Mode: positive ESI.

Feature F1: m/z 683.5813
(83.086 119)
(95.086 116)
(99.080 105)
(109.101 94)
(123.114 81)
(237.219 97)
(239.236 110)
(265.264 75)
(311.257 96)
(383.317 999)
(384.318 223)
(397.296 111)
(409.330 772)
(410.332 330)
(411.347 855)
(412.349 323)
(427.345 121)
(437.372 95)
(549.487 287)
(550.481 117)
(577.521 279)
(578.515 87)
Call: Tentative composition C41H79O7+. This ion alone may not settle the call. Retention time: 12.2 min.

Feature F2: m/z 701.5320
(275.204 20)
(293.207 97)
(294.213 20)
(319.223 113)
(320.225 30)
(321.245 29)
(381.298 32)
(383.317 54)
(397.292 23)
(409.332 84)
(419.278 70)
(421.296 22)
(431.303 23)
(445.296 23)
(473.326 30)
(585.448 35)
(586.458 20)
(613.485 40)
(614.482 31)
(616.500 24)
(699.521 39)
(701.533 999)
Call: Tentative composition C41H74NaO7+. Retention time: 11.7 min.
Peak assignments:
- m/z 701.533 C41H74NaO7+ precursor
- m/z 585.448 C35H62NaO5+
- m/z 421.296 C25H41O5+
- m/z 419.278 C25H39O5+
- m/z 409.332 C25H45O4+
- m/z 397.292 C21H42NaO5+
- m/z 319.223 C18H32NaO3+
- m/z 293.207 C16H30NaO3+

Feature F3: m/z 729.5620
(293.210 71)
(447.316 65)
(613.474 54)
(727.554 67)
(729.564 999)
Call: Tentative composition C43H78NaO7+. A better scan would help confirm this. Retention time: 12.1 min.

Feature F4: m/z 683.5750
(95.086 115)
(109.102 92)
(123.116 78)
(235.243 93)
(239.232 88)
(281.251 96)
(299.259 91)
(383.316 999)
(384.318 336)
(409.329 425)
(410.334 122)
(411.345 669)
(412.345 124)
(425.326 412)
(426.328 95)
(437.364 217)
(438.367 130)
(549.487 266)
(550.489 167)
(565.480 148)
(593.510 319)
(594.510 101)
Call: Small ions: 109.102 C8H13+. Retention time: 12.1 min.

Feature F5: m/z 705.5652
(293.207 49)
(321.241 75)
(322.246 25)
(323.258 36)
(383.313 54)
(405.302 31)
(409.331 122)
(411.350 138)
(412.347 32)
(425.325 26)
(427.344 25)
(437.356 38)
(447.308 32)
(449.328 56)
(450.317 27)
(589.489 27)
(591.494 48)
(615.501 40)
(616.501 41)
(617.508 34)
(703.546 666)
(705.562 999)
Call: Tentative composition C41H78NaO7+. A better scan would help confirm this. Retention time: 12.3 min.

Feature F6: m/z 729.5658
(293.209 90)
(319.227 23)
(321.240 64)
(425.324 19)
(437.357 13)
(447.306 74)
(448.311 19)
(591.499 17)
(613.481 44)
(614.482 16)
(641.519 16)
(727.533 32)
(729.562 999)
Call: Tentative composition C43H78NaO7+. Retention time: 12.1 min.
Peak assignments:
- m/z 729.562 C43H78NaO7+ precursor
- m/z 613.481 C37H66NaO5+
- m/z 591.499 C37H67O5+
- m/z 447.306 C25H44NaO5+
- m/z 321.240 C18H34NaO3+
- m/z 319.227 C20H31O3+
- m/z 293.209 C16H30NaO3+

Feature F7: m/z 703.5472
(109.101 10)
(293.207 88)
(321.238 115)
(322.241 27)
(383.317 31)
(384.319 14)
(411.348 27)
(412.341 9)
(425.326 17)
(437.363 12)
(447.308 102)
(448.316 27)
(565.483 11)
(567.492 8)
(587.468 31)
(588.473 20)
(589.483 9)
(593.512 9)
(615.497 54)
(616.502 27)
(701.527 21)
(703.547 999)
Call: Tentative composition C41H76NaO7+. Retention time: 12.1 min.

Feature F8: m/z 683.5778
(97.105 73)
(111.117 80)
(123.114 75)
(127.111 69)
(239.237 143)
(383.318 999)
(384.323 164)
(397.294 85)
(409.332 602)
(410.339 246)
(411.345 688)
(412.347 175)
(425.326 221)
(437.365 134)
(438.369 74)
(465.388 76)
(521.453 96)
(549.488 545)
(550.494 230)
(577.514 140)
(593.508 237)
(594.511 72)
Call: Small ions: 111.117 C8H15+. Retention time: 12.2 min.

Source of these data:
Source given for the study: food metagenome
Acquired on: maXis
Sample metadata: extract: ethanol-water (9:1); material: beverage; setting: liquid; method: C18 reverse phase UHPLC, ESI positive, Bruker maXis impact HD; food category: beverage_nonalcoholic
Study: GFOP - Food - Beverage - Data set 1
